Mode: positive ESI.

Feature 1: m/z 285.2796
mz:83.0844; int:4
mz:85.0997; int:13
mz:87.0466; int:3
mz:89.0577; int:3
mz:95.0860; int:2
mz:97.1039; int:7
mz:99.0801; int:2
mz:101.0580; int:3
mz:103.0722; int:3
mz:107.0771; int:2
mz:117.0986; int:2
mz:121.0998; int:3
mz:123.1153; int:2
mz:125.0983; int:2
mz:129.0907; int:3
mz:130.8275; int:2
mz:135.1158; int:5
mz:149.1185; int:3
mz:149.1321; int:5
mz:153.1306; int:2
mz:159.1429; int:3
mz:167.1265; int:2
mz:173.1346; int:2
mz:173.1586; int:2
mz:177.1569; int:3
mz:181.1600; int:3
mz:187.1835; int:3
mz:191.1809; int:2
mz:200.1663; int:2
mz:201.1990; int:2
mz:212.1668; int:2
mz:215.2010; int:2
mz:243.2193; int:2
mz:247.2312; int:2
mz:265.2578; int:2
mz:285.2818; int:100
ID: Tentative composition C18H37O2+. Retention 8.0 min.

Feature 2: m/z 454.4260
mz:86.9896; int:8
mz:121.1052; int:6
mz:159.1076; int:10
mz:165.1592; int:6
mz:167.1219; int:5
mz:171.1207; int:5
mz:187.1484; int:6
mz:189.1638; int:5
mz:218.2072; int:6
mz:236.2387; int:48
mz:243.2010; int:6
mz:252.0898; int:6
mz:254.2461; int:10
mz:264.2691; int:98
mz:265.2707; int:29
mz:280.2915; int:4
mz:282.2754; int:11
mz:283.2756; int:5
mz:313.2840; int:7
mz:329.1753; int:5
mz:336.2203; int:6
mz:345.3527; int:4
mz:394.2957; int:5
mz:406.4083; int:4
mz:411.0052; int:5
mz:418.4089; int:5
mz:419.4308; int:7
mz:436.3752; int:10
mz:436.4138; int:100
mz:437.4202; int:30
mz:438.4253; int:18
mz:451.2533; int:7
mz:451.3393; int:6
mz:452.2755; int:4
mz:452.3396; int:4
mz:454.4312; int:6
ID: Mass differences fit H2O to 436.4138. Tentatively the lipid Cer 28:1;O2 (C28H55NO3, [M+H]+). Estimated probability 0.50. Retention 8.2 min.

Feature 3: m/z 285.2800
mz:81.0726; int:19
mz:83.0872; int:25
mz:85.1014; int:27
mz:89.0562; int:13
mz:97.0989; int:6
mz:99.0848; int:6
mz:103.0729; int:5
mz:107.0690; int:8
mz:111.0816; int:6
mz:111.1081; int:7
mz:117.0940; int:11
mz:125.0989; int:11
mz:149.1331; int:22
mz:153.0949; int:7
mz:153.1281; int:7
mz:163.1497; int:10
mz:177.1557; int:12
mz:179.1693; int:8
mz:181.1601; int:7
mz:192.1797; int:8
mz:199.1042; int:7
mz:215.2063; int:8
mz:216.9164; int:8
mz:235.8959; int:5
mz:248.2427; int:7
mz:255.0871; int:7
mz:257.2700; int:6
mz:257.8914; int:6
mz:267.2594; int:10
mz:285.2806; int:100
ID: Ion C18H37O2+, likely [M+H]+ of C18H36O2; structure open. Retention 8.0 min.

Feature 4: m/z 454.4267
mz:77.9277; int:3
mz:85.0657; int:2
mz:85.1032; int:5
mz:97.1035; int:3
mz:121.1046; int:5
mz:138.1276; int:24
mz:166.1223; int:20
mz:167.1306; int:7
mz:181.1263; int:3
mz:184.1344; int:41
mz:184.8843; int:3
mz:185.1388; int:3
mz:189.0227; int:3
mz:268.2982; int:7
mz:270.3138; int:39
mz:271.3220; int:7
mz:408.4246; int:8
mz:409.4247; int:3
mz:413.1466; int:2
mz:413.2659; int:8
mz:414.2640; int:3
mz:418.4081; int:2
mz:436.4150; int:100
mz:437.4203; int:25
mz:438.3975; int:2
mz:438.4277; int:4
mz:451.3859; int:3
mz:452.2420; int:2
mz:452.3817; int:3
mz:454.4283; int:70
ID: Mass differences fit H2O to 436.4150. Tentatively 10-(octadecylamino)-10-oxodecanoic acid, CCCCCCCCCCCCCCCCCCNC(=O)CCCCCCCCC(=O)O or a related isomer (C28H55NO3, [M+H]+). Class: Fatty Acyls. Estimated probability 0.65. Retention 8.2 min.
Possible structures for C28H55NO3 [M+H]+ (probability): 10-(octadecylamino)-10-oxodecanoic acid, CCCCCCCCCCCCCCCCCCNC(=O)CCCCCCCCC(=O)O 0.65; something else 0.35

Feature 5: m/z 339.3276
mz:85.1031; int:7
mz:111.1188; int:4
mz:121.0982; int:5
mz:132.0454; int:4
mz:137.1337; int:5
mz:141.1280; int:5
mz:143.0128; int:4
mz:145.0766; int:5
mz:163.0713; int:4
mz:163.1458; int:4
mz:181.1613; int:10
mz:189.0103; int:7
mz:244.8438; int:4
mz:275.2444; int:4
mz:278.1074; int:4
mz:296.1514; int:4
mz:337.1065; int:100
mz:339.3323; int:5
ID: Tentative composition C22H43O2+. This scan alone may not settle the call. Much of the strong signal is not assigned to this ion. Retention 8.0 min.

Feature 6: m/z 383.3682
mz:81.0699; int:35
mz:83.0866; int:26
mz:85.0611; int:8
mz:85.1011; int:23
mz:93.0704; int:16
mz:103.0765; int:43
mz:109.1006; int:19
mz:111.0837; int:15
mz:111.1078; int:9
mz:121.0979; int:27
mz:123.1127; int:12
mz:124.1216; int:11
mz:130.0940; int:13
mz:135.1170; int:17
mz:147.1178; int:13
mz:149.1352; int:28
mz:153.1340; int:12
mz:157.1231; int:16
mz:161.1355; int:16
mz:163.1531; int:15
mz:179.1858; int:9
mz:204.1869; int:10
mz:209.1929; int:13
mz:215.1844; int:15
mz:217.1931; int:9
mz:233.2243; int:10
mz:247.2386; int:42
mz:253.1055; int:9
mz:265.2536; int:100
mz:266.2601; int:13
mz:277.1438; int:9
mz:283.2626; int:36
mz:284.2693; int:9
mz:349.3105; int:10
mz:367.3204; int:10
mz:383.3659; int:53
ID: Tentative composition C28H47+. This scan alone may not settle the call. Much of the strong signal is not assigned to this ion. Retention 7.9 min.

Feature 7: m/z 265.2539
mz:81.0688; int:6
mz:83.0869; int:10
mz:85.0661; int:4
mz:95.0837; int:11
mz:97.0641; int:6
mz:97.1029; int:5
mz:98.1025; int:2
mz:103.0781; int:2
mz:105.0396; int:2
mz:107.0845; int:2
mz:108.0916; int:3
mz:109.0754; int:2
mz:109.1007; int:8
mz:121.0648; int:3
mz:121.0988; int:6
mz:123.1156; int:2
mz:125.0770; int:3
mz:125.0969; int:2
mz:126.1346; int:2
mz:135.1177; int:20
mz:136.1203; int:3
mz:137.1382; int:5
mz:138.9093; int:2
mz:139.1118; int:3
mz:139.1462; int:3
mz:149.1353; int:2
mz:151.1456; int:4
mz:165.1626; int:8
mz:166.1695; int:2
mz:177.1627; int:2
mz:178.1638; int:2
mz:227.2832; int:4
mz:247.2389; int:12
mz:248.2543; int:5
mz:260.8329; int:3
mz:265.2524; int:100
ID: Composition C18H33O+; not identified further. May be an in-source fragment. Retention 7.9 min.

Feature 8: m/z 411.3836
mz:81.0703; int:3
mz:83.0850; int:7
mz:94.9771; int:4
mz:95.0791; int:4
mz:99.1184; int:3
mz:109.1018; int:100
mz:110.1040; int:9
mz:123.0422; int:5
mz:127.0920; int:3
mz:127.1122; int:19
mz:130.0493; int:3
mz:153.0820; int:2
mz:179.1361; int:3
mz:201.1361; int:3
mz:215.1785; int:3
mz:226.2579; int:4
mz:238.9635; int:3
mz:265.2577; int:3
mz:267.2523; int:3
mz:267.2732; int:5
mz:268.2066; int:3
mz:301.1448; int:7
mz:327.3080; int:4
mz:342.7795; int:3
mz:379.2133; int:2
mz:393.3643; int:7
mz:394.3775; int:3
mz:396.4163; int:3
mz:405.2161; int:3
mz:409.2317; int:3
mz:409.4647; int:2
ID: Ion C26H51O3+, likely [M+H]+ of C26H50O3; structure open. This scan alone may not settle the call. Estimated probability 0.73. Retention 8.2 min.

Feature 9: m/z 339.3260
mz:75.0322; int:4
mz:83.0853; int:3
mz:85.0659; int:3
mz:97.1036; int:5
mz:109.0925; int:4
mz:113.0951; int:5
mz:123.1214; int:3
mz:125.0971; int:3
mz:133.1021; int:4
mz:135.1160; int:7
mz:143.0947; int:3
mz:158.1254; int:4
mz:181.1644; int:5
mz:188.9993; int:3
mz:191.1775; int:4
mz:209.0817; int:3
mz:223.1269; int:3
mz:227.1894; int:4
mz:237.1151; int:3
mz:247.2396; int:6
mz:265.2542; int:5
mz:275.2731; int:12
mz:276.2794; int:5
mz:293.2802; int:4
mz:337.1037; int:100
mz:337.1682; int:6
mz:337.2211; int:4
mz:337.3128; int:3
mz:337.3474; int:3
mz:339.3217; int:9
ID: Tentative composition C22H43O2+. Much of the strong signal is not assigned to this ion. Retention 8.0 min.

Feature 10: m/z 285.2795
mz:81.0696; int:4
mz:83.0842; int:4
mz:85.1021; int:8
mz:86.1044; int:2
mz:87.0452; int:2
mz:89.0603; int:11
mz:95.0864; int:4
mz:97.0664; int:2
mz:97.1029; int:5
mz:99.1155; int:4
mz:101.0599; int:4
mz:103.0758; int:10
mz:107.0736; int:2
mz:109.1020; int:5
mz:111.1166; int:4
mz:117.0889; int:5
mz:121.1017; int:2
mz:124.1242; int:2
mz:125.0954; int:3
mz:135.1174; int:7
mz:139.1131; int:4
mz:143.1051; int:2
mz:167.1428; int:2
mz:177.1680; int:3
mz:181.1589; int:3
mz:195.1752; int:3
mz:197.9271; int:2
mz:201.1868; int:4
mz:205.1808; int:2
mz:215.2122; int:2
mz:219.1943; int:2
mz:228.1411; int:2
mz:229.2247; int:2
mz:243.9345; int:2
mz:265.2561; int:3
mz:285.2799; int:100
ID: Likely the lipid FA 18:0 (C18H36O2, [M+H]+). Estimated probability 0.88. Retention 8.0 min.

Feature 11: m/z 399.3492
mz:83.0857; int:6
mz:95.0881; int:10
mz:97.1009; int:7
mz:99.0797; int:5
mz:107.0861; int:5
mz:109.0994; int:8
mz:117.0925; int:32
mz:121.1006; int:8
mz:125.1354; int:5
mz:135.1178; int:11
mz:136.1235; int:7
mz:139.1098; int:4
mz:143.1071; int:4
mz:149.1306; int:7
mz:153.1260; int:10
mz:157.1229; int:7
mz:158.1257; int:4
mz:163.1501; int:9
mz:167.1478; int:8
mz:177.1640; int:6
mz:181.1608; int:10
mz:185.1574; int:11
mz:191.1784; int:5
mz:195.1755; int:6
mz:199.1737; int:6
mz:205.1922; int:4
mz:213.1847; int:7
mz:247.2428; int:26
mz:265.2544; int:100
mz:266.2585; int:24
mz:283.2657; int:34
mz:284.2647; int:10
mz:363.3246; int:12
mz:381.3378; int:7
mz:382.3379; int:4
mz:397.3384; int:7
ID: Tentative composition C24H47O4+. This scan alone may not settle the call. Estimated probability 0.79. Retention 8.1 min.

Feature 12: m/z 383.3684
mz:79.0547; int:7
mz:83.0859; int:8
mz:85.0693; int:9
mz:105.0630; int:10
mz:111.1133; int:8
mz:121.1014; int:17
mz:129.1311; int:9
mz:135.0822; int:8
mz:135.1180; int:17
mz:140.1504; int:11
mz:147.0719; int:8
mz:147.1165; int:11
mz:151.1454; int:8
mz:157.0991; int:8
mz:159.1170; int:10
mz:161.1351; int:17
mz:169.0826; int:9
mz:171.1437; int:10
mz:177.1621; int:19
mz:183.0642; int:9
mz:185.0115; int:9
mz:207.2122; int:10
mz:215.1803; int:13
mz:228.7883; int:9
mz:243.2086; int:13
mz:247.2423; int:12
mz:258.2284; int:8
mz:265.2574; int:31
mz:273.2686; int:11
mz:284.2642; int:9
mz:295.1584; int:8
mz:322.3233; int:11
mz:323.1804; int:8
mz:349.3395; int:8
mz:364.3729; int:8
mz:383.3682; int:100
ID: Tentative composition C28H47+. This scan alone may not settle the call. Retention 7.9 min.

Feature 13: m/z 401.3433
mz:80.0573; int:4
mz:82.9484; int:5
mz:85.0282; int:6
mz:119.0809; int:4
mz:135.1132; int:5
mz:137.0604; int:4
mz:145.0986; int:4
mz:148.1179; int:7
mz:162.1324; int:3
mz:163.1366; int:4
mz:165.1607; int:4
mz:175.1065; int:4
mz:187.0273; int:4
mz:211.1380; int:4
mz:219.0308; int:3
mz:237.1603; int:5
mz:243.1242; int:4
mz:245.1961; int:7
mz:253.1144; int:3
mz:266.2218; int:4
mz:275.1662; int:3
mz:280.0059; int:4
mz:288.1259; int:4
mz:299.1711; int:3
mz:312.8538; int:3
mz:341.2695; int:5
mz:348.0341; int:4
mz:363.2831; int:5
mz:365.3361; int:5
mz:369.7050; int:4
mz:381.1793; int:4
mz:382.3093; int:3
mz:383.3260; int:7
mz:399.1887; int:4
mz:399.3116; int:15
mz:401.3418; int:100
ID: Tentative composition C27H45O2+. This scan alone may not settle the call. Retention 8.0 min.

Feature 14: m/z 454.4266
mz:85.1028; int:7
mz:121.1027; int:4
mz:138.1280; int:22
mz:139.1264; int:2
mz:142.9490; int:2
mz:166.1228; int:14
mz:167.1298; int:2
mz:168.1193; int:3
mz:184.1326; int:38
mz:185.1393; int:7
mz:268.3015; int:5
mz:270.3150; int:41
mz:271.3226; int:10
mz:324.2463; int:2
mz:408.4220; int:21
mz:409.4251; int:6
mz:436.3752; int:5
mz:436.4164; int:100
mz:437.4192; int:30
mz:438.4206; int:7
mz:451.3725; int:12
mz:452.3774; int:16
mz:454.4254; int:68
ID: Mass differences fit H2O to 436.4164, CH2O2 to 408.4220. Tentatively 10-(octadecylamino)-10-oxodecanoic acid, CCCCCCCCCCCCCCCCCCNC(=O)CCCCCCCCC(=O)O or a related isomer (C28H55NO3, [M+H]+). Class: Fatty Acyls. Estimated probability 0.65. Retention 8.2 min.
Possible structures for C28H55NO3 [M+H]+ (probability): 10-(octadecylamino)-10-oxodecanoic acid, CCCCCCCCCCCCCCCCCCNC(=O)CCCCCCCCC(=O)O 0.65; something else 0.35

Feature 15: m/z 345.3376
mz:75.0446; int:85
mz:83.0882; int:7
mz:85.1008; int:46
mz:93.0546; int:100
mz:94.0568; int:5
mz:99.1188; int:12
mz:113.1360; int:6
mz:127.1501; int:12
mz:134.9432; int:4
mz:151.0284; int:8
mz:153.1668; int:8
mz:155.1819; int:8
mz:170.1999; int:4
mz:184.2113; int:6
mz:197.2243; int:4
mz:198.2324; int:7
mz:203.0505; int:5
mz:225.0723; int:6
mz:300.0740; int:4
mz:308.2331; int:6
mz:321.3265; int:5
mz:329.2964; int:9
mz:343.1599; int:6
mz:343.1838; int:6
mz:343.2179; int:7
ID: Likely the lipid MG O-18:0 (C21H44O3, [M+H]+). This scan alone may not settle the call. Estimated probability 0.82. Retention 8.0 min.

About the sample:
Organism or sample type: Homo sapiens
Mass spectrometer: impact
Method: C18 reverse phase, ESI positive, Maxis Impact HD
Material: feces
Time: day 18
Clinical group: healthy
Extract: ethanol-water (9:1)
Study: Malawi Legume Study
MassIVE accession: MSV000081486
